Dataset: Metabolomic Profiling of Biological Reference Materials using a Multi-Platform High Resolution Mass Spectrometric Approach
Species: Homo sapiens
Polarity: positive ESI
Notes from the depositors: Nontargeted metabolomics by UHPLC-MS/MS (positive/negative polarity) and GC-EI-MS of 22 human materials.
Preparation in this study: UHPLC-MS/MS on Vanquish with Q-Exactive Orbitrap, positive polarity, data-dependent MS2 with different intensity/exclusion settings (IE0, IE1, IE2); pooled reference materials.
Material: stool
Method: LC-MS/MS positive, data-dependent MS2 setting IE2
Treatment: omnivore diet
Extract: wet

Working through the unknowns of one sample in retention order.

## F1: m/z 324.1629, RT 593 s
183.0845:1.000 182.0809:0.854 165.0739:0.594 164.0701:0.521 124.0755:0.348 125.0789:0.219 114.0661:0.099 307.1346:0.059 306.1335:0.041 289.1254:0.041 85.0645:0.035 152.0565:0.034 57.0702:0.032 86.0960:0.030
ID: Small ions: 124.0755 C7H10NO+, 114.0661 C4H8N3O+.

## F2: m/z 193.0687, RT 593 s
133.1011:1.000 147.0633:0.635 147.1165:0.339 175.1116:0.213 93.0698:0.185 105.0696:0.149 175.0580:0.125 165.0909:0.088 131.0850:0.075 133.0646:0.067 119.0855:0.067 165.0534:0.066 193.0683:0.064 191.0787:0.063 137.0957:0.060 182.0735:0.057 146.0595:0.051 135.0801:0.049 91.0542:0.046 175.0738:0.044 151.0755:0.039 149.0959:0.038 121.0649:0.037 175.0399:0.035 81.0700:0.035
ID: Reads as siloxane background ion. A better scan would help confirm this. Confidence 0.93.

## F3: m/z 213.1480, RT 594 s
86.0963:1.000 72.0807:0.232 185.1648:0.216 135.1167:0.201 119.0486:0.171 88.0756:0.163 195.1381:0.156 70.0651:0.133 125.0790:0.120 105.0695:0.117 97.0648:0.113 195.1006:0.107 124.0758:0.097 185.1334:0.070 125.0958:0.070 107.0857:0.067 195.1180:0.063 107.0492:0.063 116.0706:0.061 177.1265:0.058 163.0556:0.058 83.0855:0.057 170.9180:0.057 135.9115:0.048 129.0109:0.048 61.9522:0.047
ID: Mass differences fit H2O to 195.1381. Small ions: 135.1167 C10H15+, 125.0958 C8H13O+, 107.0857 C8H11+, 97.0648 C6H9O+, 83.0855 C6H11+.

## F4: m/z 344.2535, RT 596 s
185.1646:1.000(C10H21N2O+) 86.0963:0.655(C5H12N+) 213.1594:0.463(C11H21N2O2+) 72.0807:0.332(C4H10N+) 245.1854:0.100(C12H25N2O3+ loss of C5H9NO) 231.1699:0.089(C11H23N2O3+) 132.1019:0.042(C6H14NO2+)
ID: Tentatively Val-Leu-Ile, CCC(C)C(NC(=O)C(CC(C)C)NC(=O)C(N)C(C)C)C(=O)O or a related isomer (C17H33N3O4, [M+H]+). Likely class: Polypeptides. Confidence 0.52.
Chance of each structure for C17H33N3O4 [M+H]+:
  Val-Ile-Ile, CCC(C)C(NC(=O)C(NC(=O)C(N)C(C)C)C(C)CC)C(=O)O, p=6%
  Val-Ile-Leu, CCC(C)C(NC(=O)C(N)C(C)C)C(=O)NC(CC(C)C)C(=O)O, p=4%
  Val-Leu-Ile, CCC(C)C(NC(=O)C(CC(C)C)NC(=O)C(N)C(C)C)C(=O)O, p=3%
  other, p=87%

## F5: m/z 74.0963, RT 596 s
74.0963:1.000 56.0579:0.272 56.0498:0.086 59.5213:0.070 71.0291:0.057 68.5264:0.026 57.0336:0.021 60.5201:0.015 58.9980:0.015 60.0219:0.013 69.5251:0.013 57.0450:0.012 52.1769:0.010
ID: Best ion formula, uncertain: C4H12N+.

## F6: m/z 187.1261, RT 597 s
88.0214:1.000(C3H6NS+ loss of C6H13N) 187.1261:0.964(C9H19N2S+ (precursor)) 83.0854:0.159(C6H11+) 84.0807:0.099(C5H10N+) 159.0803:0.092 131.0855:0.085 86.0964:0.080(C5H12N+) 115.9470:0.066 159.0443:0.063 70.0650:0.062(C4H8N+) 69.9420:0.056
ID: C9H19N2S+; most likely C9H18N2S as [M+H]+. No structure assigned. Confidence 0.73.

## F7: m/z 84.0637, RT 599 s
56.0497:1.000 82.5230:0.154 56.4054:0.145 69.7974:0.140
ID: C4H7N2+; most likely C4H6N2 as [M+H]+. No structure assigned. What was isolated is the M+1 isotope of that ion. Confidence 0.90.

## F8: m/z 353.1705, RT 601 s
304.1175:1.000(C16H18NO5+ loss of CH7NO) 195.0647:0.593(C10H11O4+) 213.0754:0.440(C10H13O5+) 258.1126:0.409(C15H16NO3+ loss of C2H9NO3) 321.1444:0.395(C16H21N2O5+ loss of CH4O) 231.0852:0.344(C10H15O6+) 230.1022:0.343(C10H16NO5+) 124.0755:0.311(C7H10NO+) 286.1066:0.266(C16H16NO4+ loss of CH9NO2) 212.0907:0.230(C10H14NO4+) 168.1015:0.187(C9H14NO2+) 190.0863:0.157(C11H12NO2+) 167.0700:0.135(C9H11O3+) 126.0914:0.125(C7H12NO+) 276.1219:0.122(C15H18NO4+ loss of C2H7NO2) 335.1486:0.121 194.0809:0.120(C10H12NO3+) 168.0466:0.104 84.0807:0.103(C5H10N+) 86.0964:0.091(C5H12N+) 137.0455:0.079 148.8972:0.079 83.0491:0.077(C5H7O+) 81.0698:0.074(C6H9+) 97.0643:0.073(C6H9O+) 307.1979:0.071 171.0645:0.063(C8H11O4+) 66.0017:0.055 56.0341:0.052 50.9865:0.048
ID: Best ion formula, uncertain: C17H25N2O6+. A better scan would help confirm this. Confidence 0.75.
